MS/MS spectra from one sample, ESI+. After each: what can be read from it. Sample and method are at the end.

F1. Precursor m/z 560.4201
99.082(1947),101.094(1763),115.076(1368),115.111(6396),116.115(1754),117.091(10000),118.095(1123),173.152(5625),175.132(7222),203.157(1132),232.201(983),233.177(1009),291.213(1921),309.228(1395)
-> Small ions: 115.076 C6H11O2+, 99.082 C6H11O+. It comes off at 8.9 min.

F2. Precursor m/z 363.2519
99.117(10000) C7H15+,100.118(777),107.073(807),149.022(9253) C8H5O3+,149.049(1196),150.028(2346),151.025(912),163.081(1016),167.033(897) C8H7O4+,226.948(762),247.134(3093) C15H19O3+,264.149(927),296.860(777),319.050(762)
-> Ion formula probably C22H35O4+. A better scan would help confirm this. Estimated probability 0.84. It comes off at 8.2 min.
Possible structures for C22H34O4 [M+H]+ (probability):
  bis(2,4-dimethylpentan-2-yl) benzene-1,2-dicarboxylate, CC(C)CC(C)(C)OC(=O)c1ccccc1C(=O)OC(C)(C)CC(C)C 4%
  Diisoheptyl phthalate, CC(C)CCCCOC(=O)c1ccccc1C(=O)OCCCCC(C)C 4%
  Diheptyl phthalate, CCCCCCCOC(=O)c1ccccc1C(=O)OCCCCCCC 3%
  none of these 89%

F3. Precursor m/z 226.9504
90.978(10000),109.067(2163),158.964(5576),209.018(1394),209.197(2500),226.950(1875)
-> Probably not a sample metabolite as such: salt cluster ion, C3HO4F3Na3+. A better scan would help confirm this. Estimated probability 0.95. It comes off at 9.7 min.

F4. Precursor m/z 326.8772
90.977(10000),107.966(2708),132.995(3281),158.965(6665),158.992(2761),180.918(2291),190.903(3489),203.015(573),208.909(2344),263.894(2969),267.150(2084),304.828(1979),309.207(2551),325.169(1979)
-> Reads as inorganic or metal-containing ion. A better scan would help confirm this. Estimated probability 0.77. It comes off at 9.8 min.

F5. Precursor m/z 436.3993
89.058(1127),111.116(556) C8H15+,133.086(1493),177.114(784),195.123(2197) C8H19O5+,196.129(494),313.311(651),419.100(457),419.373(10000) C24H51O5+ loss of NH3,420.375(3196),420.421(442),421.380(742)
-> Ion formula probably C24H54NO5+. A better scan would help confirm this. Estimated probability 0.73. It comes off at 8.3 min.
Possible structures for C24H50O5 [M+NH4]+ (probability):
  2-[2-[2-(2-hexadecoxyethoxy)ethoxy]ethoxy]ethanol, CCCCCCCCCCCCCCCCOCCOCCOCCOCCO 27%
  none of these 73%

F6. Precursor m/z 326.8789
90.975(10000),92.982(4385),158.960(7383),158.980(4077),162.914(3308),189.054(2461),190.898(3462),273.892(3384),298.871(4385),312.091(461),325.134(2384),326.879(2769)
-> Reads as inorganic or metal-containing ion. A better scan would help confirm this. Estimated probability 0.77. It comes off at 9.7 min.

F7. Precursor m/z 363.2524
99.117(4492) C7H15+,100.120(1437),115.067(1158),149.022(10000) C8H5O3+,150.023(1656),161.132(1038) C12H17+,167.036(1138),216.926(1098),228.874(1277),247.133(1277) C15H19O3+,248.133(1038),265.137(1357),342.920(1078),347.174(1238)
-> Ion formula probably C22H35O4+. Likely class: Benzene and substituted derivatives. Estimated probability 0.85. It comes off at 8.1 min.
Possible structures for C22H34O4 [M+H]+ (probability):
  bis(2,4-dimethylpentan-2-yl) benzene-1,2-dicarboxylate, CC(C)CC(C)(C)OC(=O)c1ccccc1C(=O)OC(C)(C)CC(C)C 6%
  Diisoheptyl phthalate, CC(C)CCCCOC(=O)c1ccccc1C(=O)OCCCCC(C)C 6%
  Diheptyl phthalate, CCCCCCCOC(=O)c1ccccc1C(=O)OCCCCCCC 5%
  none of these 83%

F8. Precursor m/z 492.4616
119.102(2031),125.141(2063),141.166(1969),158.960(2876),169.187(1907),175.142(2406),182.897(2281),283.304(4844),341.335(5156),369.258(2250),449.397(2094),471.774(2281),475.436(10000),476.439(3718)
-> Losses from the precursor: NH3 to 475.436. It comes off at 9.5 min.

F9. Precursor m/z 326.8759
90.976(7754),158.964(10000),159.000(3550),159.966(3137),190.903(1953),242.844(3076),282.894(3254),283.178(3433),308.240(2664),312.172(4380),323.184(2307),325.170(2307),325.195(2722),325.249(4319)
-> Reads as inorganic or metal-containing ion. A better scan would help confirm this. Estimated probability 0.78. It comes off at 9.7 min.

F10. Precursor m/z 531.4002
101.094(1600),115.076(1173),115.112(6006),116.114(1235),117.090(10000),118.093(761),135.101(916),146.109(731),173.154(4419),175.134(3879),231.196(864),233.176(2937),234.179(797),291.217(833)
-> Small ions: 135.101 C6H15O3+, 115.076 C6H11O2+. It comes off at 8.8 min.

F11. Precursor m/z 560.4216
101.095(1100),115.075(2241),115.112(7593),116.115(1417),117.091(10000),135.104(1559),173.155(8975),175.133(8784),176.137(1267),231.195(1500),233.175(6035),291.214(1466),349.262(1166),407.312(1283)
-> Small ions: 173.155 C10H21O2+. It comes off at 8.9 min.

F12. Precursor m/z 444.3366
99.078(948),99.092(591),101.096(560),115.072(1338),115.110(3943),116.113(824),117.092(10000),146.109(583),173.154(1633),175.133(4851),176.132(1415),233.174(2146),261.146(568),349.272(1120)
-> Small ions: 117.092 C6H13O2+, 99.092 C5H11N2+. It comes off at 8.1 min.

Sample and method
Organism: Homo sapiens
Instrument: maXis
Study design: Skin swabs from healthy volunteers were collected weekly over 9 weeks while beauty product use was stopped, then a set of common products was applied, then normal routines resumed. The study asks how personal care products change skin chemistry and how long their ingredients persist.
Sample metadata: treatment: personal products resumed; method: C18 positive ESI, maXis Q-TOF; clinical group: healthy; time: week 9; material: skin swab, Armpit
Dataset: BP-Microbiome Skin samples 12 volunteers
